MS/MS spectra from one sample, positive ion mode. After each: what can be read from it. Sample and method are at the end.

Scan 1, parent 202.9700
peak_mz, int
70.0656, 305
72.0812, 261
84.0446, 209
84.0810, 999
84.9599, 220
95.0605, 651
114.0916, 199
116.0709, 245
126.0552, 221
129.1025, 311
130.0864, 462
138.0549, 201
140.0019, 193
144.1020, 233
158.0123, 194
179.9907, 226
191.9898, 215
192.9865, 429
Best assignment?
No annotation. Elutes at 14 s.

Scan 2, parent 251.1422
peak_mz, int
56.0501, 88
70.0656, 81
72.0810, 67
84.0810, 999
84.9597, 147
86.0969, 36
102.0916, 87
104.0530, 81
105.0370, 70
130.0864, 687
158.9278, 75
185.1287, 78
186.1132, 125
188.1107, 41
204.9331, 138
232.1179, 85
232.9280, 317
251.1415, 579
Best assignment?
Low-mass fragments fit 130.0864 C6H12NO2+, 102.0916 C5H12NO+, 84.0810 C5H10N+, 72.0810 C4H10N+, 70.0656 C4H8N+, 56.0501 C3H6N+. Often a marker: 84.0810 (lysine or pipecolate immonium); isomers are possible. Elutes at 19 s.

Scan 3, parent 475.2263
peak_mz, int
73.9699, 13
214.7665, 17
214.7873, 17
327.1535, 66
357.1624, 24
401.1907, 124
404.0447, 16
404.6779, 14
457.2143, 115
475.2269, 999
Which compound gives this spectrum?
Candidate ion formulas, none certain: C25H35N2O5S+ (score 0.66, explains 71%). If right, neutral C25H34N2O5S, [M+H]+. If C25H35N2O5S+: fragments: 457.2143 C25H33N2O4S+, 401.1907 C22H29N2O3S+, 357.1624 C20H25N2O2S+, 327.1535 C19H23N2OS+, 73.9699 CNOS+. Elutes at 21 s.

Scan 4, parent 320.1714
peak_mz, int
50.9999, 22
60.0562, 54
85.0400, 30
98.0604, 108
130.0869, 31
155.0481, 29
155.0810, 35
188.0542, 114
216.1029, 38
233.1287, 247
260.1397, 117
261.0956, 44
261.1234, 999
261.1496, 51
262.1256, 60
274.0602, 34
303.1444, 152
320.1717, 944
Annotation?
Tentatively N=C(N)NCCCC1NC(=O)C(Cc2ccc(O)cc2)NC1=O or a related isomer (C15H21N5O3, [M+H]+). Elutes at 24 s.
Assigned peaks: 98.0604 C5H8NO+; 233.1287 C13H17N2O2+; 260.1397 C14H18N3O2+; 261.1234 C14H17N2O3+; 303.1444 C15H19N4O3+; 320.1717 C15H22N5O3+ (precursor)
Candidates for C15H21N5O3 [M+H]+, with the chance of each: N=C(N)NCCCC1NC(=O)C(Cc2ccc(O)cc2)NC1=O, p=0.65; not listed, p=0.35

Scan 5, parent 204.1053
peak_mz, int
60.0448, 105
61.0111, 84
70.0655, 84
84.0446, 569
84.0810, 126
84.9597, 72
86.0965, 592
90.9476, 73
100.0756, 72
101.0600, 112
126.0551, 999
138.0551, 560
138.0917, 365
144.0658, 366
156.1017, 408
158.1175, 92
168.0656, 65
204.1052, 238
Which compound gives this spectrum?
Best ion formula, uncertain: C9H18NO2S+. This spectrum alone may not be enough to confirm it. Elutes at 27 s.
Assigned peaks: 60.0448 C2H6NO+; 61.0111 C2H5S+; 70.0655 C4H8N+; 84.0446 C4H6NO+; 84.0810 C5H10N+; 86.0965 C5H12N+; 100.0756 C5H10NO+; 101.0600 C5H9O2+; 126.0551 C6H8NO2+; 138.0917 C8H12NO+; 156.1017 C8H14NO2+; 158.1175 C8H16NO2+; 204.1052 C9H18NO2S+ (precursor)
Candidates for C9H17NO2S [M+H]+, with the chance of each: 2-pentyl-1,3-thiazolidine-4-carboxylic acid, CCCCCC1NC(C(=O)O)CS1, p=0.15; 2-pentan-2-yl-1,3-thiazolidine-4-carboxylic acid, CCCC(C)C1NC(C(=O)O)CS1, p=0.07; CCC(C)CC1NC(C(=O)O)CS1 (in silico), p=0.03; CC(C)CCC1NC(C(=O)O)CS1 (in silico), p=0.03; not listed, p=0.72

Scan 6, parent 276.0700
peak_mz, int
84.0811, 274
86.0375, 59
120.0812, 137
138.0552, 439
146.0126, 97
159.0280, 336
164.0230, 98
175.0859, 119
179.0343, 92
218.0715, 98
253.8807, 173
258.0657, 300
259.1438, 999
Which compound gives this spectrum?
Low-mass fragments fit 138.0552 C7H8NO2+, 120.0812 C8H10N+, 84.0811 C5H10N+. Often a marker: 84.0811 (lysine or pipecolate immonium); isomers are possible. Elutes at 32 s.

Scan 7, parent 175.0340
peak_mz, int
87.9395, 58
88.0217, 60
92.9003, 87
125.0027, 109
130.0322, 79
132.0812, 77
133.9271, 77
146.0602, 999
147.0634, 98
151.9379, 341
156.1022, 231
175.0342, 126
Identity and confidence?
No confident match or formula. Elutes at 74 s.

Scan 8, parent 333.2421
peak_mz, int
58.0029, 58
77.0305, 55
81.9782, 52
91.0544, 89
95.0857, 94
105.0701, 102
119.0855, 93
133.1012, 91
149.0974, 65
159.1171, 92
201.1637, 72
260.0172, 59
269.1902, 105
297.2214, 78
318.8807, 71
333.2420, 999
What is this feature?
Likely formula C21H32O3 ([M+H]+, ion C21H33O3+). Elutes at 201 s.
Assigned peaks: 91.0544 C7H7+; 95.0857 C7H11+; 105.0701 C8H9+; 119.0855 C9H11+; 133.1012 C10H13+; 159.1171 C12H15+; 201.1637 C15H21+; 269.1902 C19H25O+; 297.2214 C21H29O+; 333.2420 C21H33O3+ (precursor)
Candidates for C21H32O3 [M+H]+, with the chance of each: 17alpha-hydroxypregnenolone, CC(=O)C1(O)CCC2C3CC=C4CC(O)CCC4(C)C3CCC21C, p=0.32; 5beta-dihydrodeoxycorticosterone, CC12CCC(=O)CC1CCC1C2CCC2(C)C(C(=O)CO)CCC12, p=0.20; oxymetholone, CC12CC(=CO)C(=O)CC1CCC1C2CCC2(C)C1CCC2(C)O, p=0.13; not listed, p=0.35

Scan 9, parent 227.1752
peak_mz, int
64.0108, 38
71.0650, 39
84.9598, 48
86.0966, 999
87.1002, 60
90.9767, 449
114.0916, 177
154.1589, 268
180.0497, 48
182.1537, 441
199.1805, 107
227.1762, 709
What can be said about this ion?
Likely formula C12H22N2O2 ([M+H]+, ion C12H23N2O2+). Class: Carboxylic acids and derivatives. Elutes at 212 s.
Assigned peaks: 86.0966 C5H12N+; 114.0916 C6H12NO+; 154.1589 C10H20N+; 182.1537 C11H20NO+; 199.1805 C11H23N2O+; 227.1762 C12H23N2O2+ (precursor)
Candidates for C12H22N2O2 [M+H]+, with the chance of each: Cyclo(L-leucyl-leucyl), CC(C)CC1NC(=O)C(CC(C)C)NC1=O, p=0.44; Cyclo-(Leu-Ile), CCC(C)C1N=C(O)C(CC(C)C)N=C1O, p=0.10; cyclo(L-isoleucyl-isoleucyl), CCC(C)C1NC(=O)C(C(C)CC)NC1=O, p=0.06; not listed, p=0.40

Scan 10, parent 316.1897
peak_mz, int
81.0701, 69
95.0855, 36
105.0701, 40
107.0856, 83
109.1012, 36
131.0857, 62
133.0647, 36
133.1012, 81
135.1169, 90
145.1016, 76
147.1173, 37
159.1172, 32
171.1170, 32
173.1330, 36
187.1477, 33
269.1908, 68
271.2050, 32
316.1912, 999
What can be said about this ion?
Best ion formula, uncertain: C19H26NO3+. Elutes at 254 s.
Assigned peaks: 81.0701 C6H9+; 95.0855 C7H11+; 105.0701 C8H9+; 107.0856 C8H11+; 109.1012 C8H13+; 131.0857 C10H11+; 133.0647 C9H9O+; 133.1012 C10H13+; 135.1169 C10H15+; 145.1016 C11H13+; 147.1173 C11H15+; 159.1172 C12H15+; 171.1170 C13H15+; 173.1330 C13H17+; 187.1477 C14H19+; 316.1912 C19H26NO3+ (precursor)

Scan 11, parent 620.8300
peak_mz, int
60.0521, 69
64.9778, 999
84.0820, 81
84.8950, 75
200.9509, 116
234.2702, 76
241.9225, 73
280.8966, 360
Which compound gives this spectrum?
Reads as inorganic or metal-containing ion. Elutes at 712 s.

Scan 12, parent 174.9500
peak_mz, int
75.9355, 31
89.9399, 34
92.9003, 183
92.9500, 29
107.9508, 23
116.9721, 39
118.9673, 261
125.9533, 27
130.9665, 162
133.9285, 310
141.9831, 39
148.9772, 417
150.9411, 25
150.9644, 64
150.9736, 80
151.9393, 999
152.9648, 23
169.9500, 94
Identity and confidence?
Reads as inorganic or metal-containing ion. Elutes at 716 s.

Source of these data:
Organism: Rattus norvegicus
Instrument: Q Exactive
Preparation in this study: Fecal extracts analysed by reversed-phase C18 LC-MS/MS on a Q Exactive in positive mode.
Treatment: control diet
Material: feces
Setting: normal light-dark cycle
Data set: ONR Primary - Rat - fecal
Tags: ONR, Stool, metabolomics, sleep, GNPS
